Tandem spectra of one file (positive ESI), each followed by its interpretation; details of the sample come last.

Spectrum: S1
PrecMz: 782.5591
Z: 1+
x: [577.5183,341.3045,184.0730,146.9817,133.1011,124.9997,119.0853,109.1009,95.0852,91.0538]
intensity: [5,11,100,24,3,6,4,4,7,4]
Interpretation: Ion formula probably C42H82NNaO8P+. This scan alone may not settle the call. Eluted at 3432 s.
Fragment ions: m/z 95.0852 C7H11+; m/z 109.1009 C8H13+; m/z 119.0853 C9H11+; m/z 146.9817 C2H5NaO4P+; m/z 341.3045 C21H41O3+; m/z 577.5183 C37H69O4+

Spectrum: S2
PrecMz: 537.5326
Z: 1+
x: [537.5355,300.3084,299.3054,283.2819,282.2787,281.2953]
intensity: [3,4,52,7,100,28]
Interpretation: Tentatively N-[2-(hexadecanoylamino)ethyl]hexadecanamide, CCCCCCCCCCCCCCCC(=O)NCCNC(=O)CCCCCCCCCCCCCCC or a related isomer (C34H68N2O2, [M+H]+). Eluted at 3440 s.
Fragment ions: m/z 281.2953 C18H37N2+; m/z 282.2787 C18H36NO+; m/z 299.3054 C18H39N2O+; m/z 537.5355 precursor
Candidates for C34H68N2O2 [M+H]+, with the chance of each: N-[2-(hexadecanoylamino)ethyl]hexadecanamide, CCCCCCCCCCCCCCCC(=O)NCCNC(=O)CCCCCCCCCCCCCCC: 0.68; other: 0.32

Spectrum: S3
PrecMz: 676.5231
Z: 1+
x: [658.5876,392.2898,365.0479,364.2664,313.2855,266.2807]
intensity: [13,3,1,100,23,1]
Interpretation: Composition C37H75NO7P+; not identified further. This scan alone may not settle the call. Eluted at 3441 s.

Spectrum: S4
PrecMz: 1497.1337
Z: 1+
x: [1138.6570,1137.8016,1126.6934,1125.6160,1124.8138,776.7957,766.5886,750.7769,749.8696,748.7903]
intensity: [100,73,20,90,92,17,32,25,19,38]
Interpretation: Ion formula probably C82H164NO17P2+. This scan alone may not settle the call. Some main peaks are unassigned, so the spectrum may be mixed. Eluted at 3441 s.

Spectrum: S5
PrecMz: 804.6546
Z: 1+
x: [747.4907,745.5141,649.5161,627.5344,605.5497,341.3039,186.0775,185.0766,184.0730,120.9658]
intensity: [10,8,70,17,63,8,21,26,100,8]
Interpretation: No formula scored well. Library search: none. Eluted at 3442 s.

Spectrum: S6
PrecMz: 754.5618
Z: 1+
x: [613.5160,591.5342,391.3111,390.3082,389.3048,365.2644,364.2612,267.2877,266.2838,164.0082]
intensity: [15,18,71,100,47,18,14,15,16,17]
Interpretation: No formula scored well. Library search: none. Eluted at 3444 s.

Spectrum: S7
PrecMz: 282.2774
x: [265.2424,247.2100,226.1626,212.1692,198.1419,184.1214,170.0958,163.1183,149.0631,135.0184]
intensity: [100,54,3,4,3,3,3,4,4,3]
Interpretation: Composition C18H36NO+; not identified further. This scan alone may not settle the call. Eluted at 3446 s.

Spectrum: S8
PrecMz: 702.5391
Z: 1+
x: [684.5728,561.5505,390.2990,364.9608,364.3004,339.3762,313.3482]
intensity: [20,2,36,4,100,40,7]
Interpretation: Ion formula probably C39H77NO7P+. This scan alone may not settle the call. Eluted at 3450 s.
Fragment ions: m/z 364.3004 C26H38N+

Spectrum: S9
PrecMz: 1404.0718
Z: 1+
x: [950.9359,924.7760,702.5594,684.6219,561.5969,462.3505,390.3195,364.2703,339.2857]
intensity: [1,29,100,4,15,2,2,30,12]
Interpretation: Composition C78H153N2O14P2+; not identified further. This ion alone may not settle the call. Some main peaks are unassigned, so the spectrum may be mixed. Eluted at 3459 s.

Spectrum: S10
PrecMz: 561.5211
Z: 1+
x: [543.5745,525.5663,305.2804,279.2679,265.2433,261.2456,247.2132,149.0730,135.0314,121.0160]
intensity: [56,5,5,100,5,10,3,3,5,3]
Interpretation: Ion C37H69O3+, likely [M+H]+ of C37H68O3; structure open. This scan alone may not settle the call. Eluted at 3461 s.
Fragment ions: m/z 279.2679 C19H35O+

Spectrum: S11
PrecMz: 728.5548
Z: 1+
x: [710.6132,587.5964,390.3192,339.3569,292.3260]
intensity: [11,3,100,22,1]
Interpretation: Ion formula probably C41H79NO7P+. This scan alone may not settle the call. Eluted at 3470 s.

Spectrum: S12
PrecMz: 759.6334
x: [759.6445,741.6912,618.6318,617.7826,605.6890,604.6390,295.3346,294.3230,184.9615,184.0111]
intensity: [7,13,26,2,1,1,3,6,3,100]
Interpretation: Ion formula probably C43H88N2O6P+. This scan alone may not settle the call. Eluted at 3471 s.

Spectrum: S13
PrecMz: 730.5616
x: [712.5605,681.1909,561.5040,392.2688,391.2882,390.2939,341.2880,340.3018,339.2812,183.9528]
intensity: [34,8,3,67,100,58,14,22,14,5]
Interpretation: Ion formula probably C41H79NO7P+. What was isolated is the M+2 isotope of that ion. Eluted at 3476 s.

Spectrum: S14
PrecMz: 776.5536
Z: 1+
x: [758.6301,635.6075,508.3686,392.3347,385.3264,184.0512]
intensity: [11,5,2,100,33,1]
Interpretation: Composition C45H79NO7P+; not identified further. This scan alone may not settle the call. Eluted at 3478 s.

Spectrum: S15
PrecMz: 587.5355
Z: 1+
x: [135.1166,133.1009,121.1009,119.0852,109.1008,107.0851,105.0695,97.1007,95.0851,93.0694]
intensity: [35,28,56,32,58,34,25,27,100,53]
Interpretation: Ion formula probably C39H71O3+. Eluted at 3480 s.
Fragment ions: m/z 93.0694 C7H9+; m/z 95.0851 C7H11+; m/z 97.1007 C7H13+; m/z 105.0695 C8H9+; m/z 107.0851 C8H11+; m/z 109.1008 C8H13+; m/z 119.0852 C9H11+; m/z 121.1009 C9H13+; m/z 133.1009 C10H13+; m/z 135.1166 C10H15+

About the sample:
Species: Homo sapiens
Mass spectrometer: LTQ Orbitrap Velos
Study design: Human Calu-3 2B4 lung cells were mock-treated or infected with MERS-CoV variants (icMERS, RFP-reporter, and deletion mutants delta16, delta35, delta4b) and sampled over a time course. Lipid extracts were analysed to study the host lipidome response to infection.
This injection: treatment: MERS-CoV expressing RFP infection; method: lipidomics, positive mode; material: Calu-3 2B4 cells; time: 12 hours
Study: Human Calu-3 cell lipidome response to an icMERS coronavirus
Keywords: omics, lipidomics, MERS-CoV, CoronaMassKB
